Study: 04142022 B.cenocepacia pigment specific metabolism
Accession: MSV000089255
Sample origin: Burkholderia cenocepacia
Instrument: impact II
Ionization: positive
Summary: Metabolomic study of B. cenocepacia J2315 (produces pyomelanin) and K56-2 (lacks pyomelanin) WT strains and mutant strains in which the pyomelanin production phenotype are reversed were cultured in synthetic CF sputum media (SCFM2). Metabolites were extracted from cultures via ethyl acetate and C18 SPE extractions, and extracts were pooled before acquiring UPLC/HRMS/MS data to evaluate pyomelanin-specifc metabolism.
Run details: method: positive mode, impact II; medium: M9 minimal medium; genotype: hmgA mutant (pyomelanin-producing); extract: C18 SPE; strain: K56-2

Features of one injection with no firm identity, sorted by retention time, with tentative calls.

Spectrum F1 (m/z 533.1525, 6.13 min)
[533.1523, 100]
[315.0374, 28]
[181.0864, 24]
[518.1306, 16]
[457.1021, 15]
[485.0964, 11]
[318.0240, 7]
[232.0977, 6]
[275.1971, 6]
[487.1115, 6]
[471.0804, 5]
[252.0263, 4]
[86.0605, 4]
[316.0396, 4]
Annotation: Losses from the precursor: C2H6O to 487.1115. Low-mass fragments fit 86.0605 C4H8NO+.

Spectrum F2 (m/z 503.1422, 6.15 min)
[503.1409, 100] [C23H27N4O5S2+ precursor]
[317.0537, 35] [C16H15NO2S2+•]
[181.0860, 23] [C10H13O3+]
[427.1421, 10] [C21H23N4O4S+ loss of C2H4OS]
[428.1498, 9] [C21H24N4O4S+•]
[413.1266, 7] [C20H21N4O4S+ loss of C3H6OS]
[291.1467, 6] [C16H21NO4+•]
[302.0294, 6] [C15H12NO2S2+]
[475.1501, 6]
[98.9842, 5]
[318.0551, 5]
[254.0414, 4] [C10H12N3OS2+]
[473.0936, 4] [C21H21N4O5S2+ loss of C2H6]
[232.0976, 4]
Annotation: Ion formula probably C23H27N4O5S2+. Estimated probability 0.71.

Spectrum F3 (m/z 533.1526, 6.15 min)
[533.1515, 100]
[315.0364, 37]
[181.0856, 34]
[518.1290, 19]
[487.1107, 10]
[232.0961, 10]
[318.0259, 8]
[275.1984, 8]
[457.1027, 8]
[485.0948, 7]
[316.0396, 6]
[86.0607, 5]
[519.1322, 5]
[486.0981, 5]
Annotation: Losses from the precursor: C2H6O to 487.1107.

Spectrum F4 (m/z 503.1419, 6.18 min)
[503.1397, 100] [C23H27N4O5S2+ precursor]
[317.0518, 39]
[181.0855, 22] [C10H13O3+]
[427.1422, 11] [C21H23N4O4S+ loss of C2H4OS]
[428.1496, 10] [C21H24N4O4S+•]
[475.1459, 7] [C22H27N4O4S2+ loss of CO]
[413.1274, 7] [C20H21N4O4S+ loss of C3H6OS]
[302.0285, 7]
[318.0558, 6]
[473.0956, 5] [C21H21N4O5S2+ loss of C2H6]
[367.1217, 4] [C19H19N4O2S+]
[254.0412, 4] [C10H12N3OS2+]
[232.0967, 4] [C13H14NO3+]
[445.0980, 4] [C20H21N4O4S2+ loss of C3H6O]
Annotation: Ion formula probably C23H27N4O5S2+. Estimated probability 0.71.

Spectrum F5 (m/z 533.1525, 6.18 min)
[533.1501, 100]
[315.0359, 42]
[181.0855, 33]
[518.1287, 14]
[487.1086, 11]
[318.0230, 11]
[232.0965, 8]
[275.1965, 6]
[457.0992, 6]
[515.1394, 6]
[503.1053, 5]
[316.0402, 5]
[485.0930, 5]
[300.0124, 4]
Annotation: Not annotated.

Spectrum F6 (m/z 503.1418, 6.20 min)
[503.1405, 100] [C23H27N4O5S2+ precursor]
[317.0522, 37] [C14H13N4OS2+]
[181.0858, 20] [C10H13O3+]
[428.1494, 10] [C21H24N4O4S+•]
[427.1434, 10] [C21H23N4O4S+ loss of C2H4OS]
[475.1459, 8] [C22H27N4O4S2+ loss of CO]
[302.0289, 7]
[413.1277, 7] [C20H21N4O4S+ loss of C3H6OS]
[318.0545, 6]
[254.0420, 4] [C10H12N3OS2+]
[381.1471, 4]
[445.1014, 4]
[367.1225, 4] [C19H19N4O2S+]
[232.0965, 4] [C13H14NO3+]
Annotation: Ion formula probably C23H27N4O5S2+. Estimated probability 0.71.

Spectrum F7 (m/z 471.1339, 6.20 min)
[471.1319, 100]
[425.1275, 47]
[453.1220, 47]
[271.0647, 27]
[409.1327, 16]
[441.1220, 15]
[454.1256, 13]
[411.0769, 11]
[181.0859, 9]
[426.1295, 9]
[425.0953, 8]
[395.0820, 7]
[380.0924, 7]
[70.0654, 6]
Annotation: Losses from the precursor: CH2O2 to 425.1275. Low-mass fragments fit 70.0654 C4H8N+.

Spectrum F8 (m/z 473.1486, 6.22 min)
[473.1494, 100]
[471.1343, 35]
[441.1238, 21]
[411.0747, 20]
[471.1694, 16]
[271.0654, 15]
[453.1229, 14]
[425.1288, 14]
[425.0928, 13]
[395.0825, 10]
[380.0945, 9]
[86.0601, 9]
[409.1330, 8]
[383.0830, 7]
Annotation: Losses from the precursor: CH4O to 441.1238, CH2O2 + H2O to 409.1330. Low-mass fragments fit 86.0601 C4H8NO+.

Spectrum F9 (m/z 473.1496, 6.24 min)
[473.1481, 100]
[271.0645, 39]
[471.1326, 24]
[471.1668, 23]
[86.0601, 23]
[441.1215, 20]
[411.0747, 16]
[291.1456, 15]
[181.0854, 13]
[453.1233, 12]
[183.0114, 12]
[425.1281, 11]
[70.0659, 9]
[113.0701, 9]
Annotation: Low-mass fragments fit 86.0601 C4H8NO+.

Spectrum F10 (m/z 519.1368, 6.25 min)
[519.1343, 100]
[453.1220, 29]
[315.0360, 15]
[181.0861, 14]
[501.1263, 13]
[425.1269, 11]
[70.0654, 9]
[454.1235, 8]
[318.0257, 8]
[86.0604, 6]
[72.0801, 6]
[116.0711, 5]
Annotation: Losses from the precursor: H2O to 501.1263. Low-mass fragments fit 86.0604 C4H8NO+, 72.0801 C4H10N+, 70.0654 C4H8N+.

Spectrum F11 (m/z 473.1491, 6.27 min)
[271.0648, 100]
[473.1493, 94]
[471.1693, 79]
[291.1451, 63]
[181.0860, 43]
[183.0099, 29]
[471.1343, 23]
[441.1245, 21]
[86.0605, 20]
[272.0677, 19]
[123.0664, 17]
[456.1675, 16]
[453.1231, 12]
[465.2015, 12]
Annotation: Low-mass fragments fit 123.0664 C5H7N4+, 86.0605 C4H8NO+.

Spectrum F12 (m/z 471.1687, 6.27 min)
[271.0648, 100] [C13H11N4OS+]
[471.1686, 69] [C23H27N4O5S+ precursor]
[181.0854, 37] [C10H13O3+]
[291.1446, 13] [C14H19N4O3+]
[272.0679, 13]
[183.0109, 9] [C8H7O3S+]
[425.1269, 8] [C21H21N4O4S+ loss of C2H6O]
[208.0538, 7] [C9H10N3OS+]
[123.0663, 7] [C5H7N4+]
[453.1219, 5]
[232.0970, 5] [C13H14NO3+]
[86.0606, 4]
[441.1204, 3]
[70.0652, 3]
Annotation: Ion formula probably C23H27N4O5S+. Estimated probability 0.69.

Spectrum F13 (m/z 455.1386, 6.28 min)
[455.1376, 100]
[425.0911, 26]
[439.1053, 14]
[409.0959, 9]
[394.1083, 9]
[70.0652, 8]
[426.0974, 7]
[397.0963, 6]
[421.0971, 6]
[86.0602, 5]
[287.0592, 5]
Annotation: Ranked ion formulas (unconfirmed): C22H23N4O5S+ (100% of fragment height). Losses from the precursor: C2H6O to 409.0959. Low-mass fragments fit 86.0602 C4H8NO+, 70.0652 C4H8N+.

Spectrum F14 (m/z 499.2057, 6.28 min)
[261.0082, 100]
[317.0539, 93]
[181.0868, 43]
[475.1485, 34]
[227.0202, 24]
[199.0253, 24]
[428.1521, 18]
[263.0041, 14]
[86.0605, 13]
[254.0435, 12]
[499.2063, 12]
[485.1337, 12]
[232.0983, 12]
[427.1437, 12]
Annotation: Low-mass fragments fit 86.0605 C4H8NO+.

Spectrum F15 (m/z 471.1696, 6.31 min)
[271.0654, 100]
[471.1698, 72] [C23H27N4O5S+ precursor]
[181.0865, 35] [C10H13O3+]
[291.1457, 14] [C14H19N4O3+]
[272.0680, 10]
[183.0113, 8] [C8H7O3S+]
[208.0546, 7]
[232.0979, 6]
[123.0676, 5]
[425.1291, 4]
[256.0415, 4]
[273.0621, 4]
[439.1476, 3]
Annotation: Ion formula probably C23H27N4O5S+. Estimated probability 0.69.
